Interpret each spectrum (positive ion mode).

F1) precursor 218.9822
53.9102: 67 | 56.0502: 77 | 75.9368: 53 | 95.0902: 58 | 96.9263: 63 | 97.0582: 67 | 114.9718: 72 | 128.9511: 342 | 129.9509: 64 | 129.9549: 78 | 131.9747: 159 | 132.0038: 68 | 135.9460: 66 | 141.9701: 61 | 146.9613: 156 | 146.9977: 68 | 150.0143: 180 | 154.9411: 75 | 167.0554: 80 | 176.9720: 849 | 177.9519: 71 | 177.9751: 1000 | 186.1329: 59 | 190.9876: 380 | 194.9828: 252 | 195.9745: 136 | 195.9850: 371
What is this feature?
Likely inorganic or metal-containing ion. (p = 0.65). RT = 1432 s

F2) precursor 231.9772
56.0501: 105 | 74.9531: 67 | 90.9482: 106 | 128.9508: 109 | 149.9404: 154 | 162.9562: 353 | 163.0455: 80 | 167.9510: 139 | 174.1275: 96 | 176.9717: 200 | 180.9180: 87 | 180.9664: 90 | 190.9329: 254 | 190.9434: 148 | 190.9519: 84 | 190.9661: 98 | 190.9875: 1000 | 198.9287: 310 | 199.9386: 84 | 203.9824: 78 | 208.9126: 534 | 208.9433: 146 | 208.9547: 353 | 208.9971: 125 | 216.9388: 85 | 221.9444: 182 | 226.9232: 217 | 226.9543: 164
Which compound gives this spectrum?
Likely inorganic or metal-containing ion. (p = 0.80). RT = 1435 s

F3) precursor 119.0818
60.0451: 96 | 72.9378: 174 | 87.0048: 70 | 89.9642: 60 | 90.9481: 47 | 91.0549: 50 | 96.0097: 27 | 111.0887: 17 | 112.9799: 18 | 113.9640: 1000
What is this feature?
Ion formula probably C4H11N2O2+. This ion alone may not settle the call. Much of the strong signal is not assigned to this ion. RT = 1439 s

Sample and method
Organism or sample type: Spodoptera frugiperda fed on Gossypium (cotton)
Mass spectrometer: Q Exactive
Preparation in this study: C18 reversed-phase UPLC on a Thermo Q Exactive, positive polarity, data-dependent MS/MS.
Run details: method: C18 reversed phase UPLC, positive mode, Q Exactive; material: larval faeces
Project: Massive Cotton pos gutcontent faeces
Repository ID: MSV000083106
